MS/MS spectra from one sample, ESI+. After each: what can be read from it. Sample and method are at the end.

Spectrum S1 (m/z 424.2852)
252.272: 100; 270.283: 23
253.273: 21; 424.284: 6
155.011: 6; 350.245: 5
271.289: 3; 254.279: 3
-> C20H43NO6P+; most likely C20H42NO6P as [M+H]+. No structure assigned. Class: Glycerophospholipids. Eluted at 6.3 min.
Annotated peaks: m/z 424.284 C20H43NO6P+ (precursor); m/z 350.245 C17H37NO4P+; m/z 270.283 C17H36NO+; m/z 252.272 C17H34N+; m/z 155.011 C3H8O5P+

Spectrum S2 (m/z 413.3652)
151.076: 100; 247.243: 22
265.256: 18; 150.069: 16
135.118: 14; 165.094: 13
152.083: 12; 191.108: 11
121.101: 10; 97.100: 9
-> C25H49O4+; most likely C25H48O4 as [M+H]+. No structure assigned. Class: Fatty Acyls. This scan alone may not settle the call. Eluted at 10.0 min.
Annotated peaks: m/z 265.256 C18H33O+; m/z 165.094 C10H13O2+; m/z 151.076 C9H11O2+; m/z 135.118 C10H15+; m/z 121.101 C9H13+; m/z 97.100 C7H13+

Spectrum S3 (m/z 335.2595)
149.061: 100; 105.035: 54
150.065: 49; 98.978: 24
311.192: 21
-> Ion formula probably C21H35O3+. Eluted at 7.9 min.
Candidates for C21H34O3 [M+H]+, with the chance of each: 2-dodecoxyethyl benzoate, CCCCCCCCCCCCOCCOC(=O)c1ccccc1, p=40%; other, p=60%
Annotated peaks: m/z 149.061 C9H9O2+; m/z 105.035 C7H5O+

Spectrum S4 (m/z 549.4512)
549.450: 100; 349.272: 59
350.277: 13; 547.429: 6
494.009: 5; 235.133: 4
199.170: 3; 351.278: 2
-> Ranked ion formulas (unconfirmed): C29H61N2O7+, score 0.21. Eluted at 10.3 min.

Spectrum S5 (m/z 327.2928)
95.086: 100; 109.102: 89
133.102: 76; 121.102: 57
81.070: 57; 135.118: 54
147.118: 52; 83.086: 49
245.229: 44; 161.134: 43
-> C20H39O3+; most likely C20H38O3 as [M+H]+. No structure assigned. Class: Fatty Acyls. This scan alone may not settle the call. Eluted at 8.0 min.
Candidates for C20H38O3 [M+H]+, with the chance of each: ethyl 8-(3-octyloxiran-2-yl)octanoate, CCCCCCCCC1OC1CCCCCCCC(=O)OCC, p=12%; other, p=88%
Annotated peaks: m/z 245.229 C18H29+; m/z 161.134 C12H17+; m/z 147.118 C11H15+; m/z 135.118 C10H15+; m/z 133.102 C10H13+; m/z 121.102 C9H13+; m/z 109.102 C8H13+; m/z 95.086 C7H11+; m/z 83.086 C6H11+; m/z 81.070 C6H9+

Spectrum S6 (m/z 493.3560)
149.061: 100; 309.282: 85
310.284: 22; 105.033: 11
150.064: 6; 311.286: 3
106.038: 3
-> C29H49O6+; most likely C29H48O6 as [M+H]+. No structure assigned. This scan alone may not settle the call. Eluted at 8.6 min.
Candidates for C29H48O6 [M+H]+, with the chance of each: CCCCCCC(O)CCCCCCCCCCC(=O)OCCOCCOC(=O)c1ccccc1 (in silico), p=18%; other, p=82%
Annotated peaks: m/z 309.282 C20H37O2+; m/z 149.061 C9H9O2+; m/z 105.033 C7H5O+

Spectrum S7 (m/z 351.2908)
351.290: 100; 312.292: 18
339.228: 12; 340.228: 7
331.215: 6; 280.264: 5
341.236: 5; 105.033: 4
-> Ion formula probably C20H40NaO3+. This ion alone may not settle the call. Eluted at 8.5 min.

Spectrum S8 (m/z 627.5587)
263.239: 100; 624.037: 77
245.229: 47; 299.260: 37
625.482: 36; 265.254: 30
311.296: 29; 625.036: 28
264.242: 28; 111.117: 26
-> Fragments with one fitting formula: 111.117 C8H15+. Eluted at 10.3 min.

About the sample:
Organism or sample type: Homo sapiens
MS platform: maXis
Preparation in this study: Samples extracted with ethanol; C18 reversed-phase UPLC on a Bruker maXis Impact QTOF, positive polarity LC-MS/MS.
Material: feces
Clinical group: healthy late preterm infant
Method: C18 RP-UPLC maXis Impact positive mode
Keywords: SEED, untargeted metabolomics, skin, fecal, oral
